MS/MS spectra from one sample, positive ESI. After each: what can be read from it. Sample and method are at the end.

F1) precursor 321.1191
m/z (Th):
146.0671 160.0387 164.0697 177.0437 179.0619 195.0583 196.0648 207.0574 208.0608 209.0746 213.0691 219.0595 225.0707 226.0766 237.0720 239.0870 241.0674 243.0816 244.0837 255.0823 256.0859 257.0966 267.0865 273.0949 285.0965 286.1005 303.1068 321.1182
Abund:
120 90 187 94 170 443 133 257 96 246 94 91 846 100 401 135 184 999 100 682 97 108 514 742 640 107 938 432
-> Losses from the precursor: H2O to 303.1068, 2 H2O to 285.0965, 3 H2O to 267.0865. No formula scored well. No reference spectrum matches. Elutes at 15 s.

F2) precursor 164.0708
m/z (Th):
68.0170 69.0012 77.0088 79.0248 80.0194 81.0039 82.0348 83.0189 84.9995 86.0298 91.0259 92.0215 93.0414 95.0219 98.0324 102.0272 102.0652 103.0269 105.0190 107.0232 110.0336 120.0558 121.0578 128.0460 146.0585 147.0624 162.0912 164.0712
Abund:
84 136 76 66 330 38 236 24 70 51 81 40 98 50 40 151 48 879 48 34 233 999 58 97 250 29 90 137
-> Tentative composition C9H10NO2+. Much of the strong signal is not assigned to this ion. Elutes at 19 s.

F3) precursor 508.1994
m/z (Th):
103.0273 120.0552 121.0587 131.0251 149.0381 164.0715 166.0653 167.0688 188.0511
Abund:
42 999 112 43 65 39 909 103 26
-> Low-mass fragments fit 120.0552 C6H6N3+. Candidate ion formulas, none certain: C24H31N5NaO4S+ (100% of fragment height). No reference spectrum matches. Elutes at 32 s.

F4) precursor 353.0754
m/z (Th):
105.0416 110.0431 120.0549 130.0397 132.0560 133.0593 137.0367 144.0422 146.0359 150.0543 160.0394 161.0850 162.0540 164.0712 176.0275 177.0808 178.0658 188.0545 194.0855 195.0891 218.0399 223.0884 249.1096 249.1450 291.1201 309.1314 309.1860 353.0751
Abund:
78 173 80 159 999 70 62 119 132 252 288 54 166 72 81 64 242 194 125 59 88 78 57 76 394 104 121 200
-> Low-mass fragments fit 130.0397 C7H4N3+, 120.0549 C6H6N3+. No formula scored well. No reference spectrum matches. Elutes at 48 s.

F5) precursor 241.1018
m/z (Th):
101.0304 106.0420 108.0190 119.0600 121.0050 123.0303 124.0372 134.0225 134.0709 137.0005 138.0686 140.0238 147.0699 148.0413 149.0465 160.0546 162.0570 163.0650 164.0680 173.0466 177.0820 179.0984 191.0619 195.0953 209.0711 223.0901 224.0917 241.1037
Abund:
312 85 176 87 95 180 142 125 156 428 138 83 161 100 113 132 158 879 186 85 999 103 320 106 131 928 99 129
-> Losses from the precursor: H2O to 223.0901, CH2O2 to 195.0953. Low-mass fragments fit 119.0600 C7H7N2+. No formula scored well. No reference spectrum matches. Elutes at 76 s.

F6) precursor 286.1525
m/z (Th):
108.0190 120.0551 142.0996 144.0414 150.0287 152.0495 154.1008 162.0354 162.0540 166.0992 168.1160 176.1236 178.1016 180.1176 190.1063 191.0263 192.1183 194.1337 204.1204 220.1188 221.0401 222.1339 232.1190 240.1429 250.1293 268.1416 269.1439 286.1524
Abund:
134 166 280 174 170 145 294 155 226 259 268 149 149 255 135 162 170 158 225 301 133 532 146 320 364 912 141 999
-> Losses from the precursor: H2O to 268.1416. Low-mass fragments fit 120.0551 C6H6N3+, 108.0190 C4H2N3O+. Candidate ion formulas, none certain: C11H20N5O4+ (46% of fragment height). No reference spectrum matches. Elutes at 106 s.

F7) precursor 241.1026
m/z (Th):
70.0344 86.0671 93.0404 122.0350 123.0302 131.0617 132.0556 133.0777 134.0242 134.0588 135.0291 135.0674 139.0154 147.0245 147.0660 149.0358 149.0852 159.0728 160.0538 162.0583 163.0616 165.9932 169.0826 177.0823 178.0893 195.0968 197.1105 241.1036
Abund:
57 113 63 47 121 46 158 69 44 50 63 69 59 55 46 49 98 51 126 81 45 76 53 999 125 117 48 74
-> Losses from the precursor: CH2O2 to 195.0968. No formula scored well. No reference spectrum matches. Elutes at 111 s.

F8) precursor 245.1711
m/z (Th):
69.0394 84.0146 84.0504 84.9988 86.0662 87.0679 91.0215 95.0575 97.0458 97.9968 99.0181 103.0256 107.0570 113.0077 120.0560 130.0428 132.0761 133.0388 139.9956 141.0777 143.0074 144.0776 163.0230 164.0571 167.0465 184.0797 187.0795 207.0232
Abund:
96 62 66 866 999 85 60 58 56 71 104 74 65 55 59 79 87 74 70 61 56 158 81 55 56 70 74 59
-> No formula scored well. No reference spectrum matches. Elutes at 124 s.

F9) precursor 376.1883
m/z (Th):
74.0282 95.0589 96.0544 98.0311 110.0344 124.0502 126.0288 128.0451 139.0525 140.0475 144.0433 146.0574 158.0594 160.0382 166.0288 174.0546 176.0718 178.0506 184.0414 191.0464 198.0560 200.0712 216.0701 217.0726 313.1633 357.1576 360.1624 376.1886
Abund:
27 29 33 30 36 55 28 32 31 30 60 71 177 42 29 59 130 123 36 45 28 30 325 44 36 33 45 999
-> Low-mass fragments fit 124.0502 C5H6N3O+, 110.0344 C4H4N3O+. No formula scored well. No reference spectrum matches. Elutes at 141 s.

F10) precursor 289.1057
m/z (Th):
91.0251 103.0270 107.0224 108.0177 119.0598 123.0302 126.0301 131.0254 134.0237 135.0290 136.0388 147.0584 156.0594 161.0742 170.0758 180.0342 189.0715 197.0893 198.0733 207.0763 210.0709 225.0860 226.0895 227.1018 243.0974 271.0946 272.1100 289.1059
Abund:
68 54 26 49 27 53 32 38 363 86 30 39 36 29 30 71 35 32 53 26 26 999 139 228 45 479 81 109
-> Losses from the precursor: H2O to 271.0946. No formula scored well. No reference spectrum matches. Elutes at 158 s.

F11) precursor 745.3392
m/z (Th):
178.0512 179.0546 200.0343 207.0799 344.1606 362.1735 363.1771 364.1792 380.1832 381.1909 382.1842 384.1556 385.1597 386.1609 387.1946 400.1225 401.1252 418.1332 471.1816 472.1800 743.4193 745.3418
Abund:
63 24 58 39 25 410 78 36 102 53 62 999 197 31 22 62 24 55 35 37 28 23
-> Candidate ion formulas, none certain: C34H53N2O16+ (93% of fragment height). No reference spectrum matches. Elutes at 158 s.

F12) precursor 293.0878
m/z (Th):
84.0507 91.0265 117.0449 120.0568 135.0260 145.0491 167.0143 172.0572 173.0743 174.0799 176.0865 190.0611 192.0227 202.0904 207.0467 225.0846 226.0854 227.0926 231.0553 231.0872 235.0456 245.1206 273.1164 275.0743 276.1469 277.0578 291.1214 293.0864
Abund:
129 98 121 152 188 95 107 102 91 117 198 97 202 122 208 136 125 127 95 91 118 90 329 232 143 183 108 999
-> Low-mass fragments fit 117.0449 C7H5N2+. No formula scored well. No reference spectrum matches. Elutes at 159 s.

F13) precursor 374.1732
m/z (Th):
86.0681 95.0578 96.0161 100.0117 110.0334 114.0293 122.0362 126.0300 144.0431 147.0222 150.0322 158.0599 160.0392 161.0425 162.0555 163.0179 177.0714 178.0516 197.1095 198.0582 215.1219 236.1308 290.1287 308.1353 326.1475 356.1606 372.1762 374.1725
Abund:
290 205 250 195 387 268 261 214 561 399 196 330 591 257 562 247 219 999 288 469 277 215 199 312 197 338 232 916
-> Losses from the precursor: H2O to 356.1606. No formula scored well. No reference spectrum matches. Elutes at 160 s.

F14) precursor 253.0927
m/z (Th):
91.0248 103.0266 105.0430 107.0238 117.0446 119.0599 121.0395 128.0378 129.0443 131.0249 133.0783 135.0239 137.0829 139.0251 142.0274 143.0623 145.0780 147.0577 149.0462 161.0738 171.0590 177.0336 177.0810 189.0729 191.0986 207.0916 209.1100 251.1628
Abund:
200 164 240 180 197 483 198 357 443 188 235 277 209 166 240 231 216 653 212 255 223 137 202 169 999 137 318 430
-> Low-mass fragments fit 129.0443 C8H5N2+, 119.0599 C7H7N2+, 117.0446 C7H5N2+. No formula scored well. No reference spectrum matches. Elutes at 161 s.

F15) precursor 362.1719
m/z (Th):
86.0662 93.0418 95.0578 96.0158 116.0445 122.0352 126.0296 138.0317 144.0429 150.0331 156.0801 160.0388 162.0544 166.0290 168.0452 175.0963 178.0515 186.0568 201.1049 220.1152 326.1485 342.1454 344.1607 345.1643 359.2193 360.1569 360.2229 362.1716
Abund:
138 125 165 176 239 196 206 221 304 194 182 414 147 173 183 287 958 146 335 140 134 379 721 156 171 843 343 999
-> Losses from the precursor: H2O to 344.1607. Low-mass fragments fit 156.0801 C11H10N+. No formula scored well. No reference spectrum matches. Elutes at 166 s.

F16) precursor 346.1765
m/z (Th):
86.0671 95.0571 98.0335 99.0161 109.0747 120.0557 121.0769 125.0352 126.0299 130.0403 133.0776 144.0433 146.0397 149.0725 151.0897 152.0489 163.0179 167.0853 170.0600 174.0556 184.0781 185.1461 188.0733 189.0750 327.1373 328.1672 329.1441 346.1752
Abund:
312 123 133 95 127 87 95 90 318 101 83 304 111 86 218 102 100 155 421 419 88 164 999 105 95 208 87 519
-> Tentative composition C18H24N3O4+. Elutes at 172 s.

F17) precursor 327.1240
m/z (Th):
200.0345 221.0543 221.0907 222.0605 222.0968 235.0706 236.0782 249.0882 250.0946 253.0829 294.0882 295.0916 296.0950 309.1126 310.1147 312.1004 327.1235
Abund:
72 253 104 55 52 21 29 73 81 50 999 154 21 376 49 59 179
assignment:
- - - - - - - - - - [C18H14O4+•] - - [C19H17O4+ (H2O lost)] - - [C19H19O5+ (precursor)]
-> Ion C19H19O5+, likely [M+H]+ of C19H18O5; structure open. Elutes at 175 s.

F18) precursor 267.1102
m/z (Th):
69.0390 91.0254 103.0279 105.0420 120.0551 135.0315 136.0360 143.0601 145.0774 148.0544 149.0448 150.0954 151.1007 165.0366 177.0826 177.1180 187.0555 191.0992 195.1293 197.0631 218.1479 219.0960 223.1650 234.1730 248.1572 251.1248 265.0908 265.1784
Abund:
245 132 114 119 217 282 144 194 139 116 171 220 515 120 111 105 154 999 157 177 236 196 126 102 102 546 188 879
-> Tentative composition C11H15N4O4+. This scan alone may not settle the call. Much of the strong signal is not assigned to this ion. Elutes at 176 s.

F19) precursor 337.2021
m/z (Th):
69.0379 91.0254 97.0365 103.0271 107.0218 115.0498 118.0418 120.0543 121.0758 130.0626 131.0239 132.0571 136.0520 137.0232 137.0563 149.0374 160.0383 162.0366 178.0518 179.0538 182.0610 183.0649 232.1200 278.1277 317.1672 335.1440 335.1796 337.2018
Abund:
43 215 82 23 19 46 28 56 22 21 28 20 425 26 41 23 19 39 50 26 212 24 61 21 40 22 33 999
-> Low-mass fragments fit 121.0758 C7H9N2+, 115.0498 C4H7N2O2+. No formula scored well. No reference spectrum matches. Elutes at 177 s.

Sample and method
Organism: Cortinarius flexipes
Acquired on: impact HD
This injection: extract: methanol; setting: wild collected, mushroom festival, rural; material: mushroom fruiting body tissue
Title: Mount Pisgah Mushrooms 2019 Samples
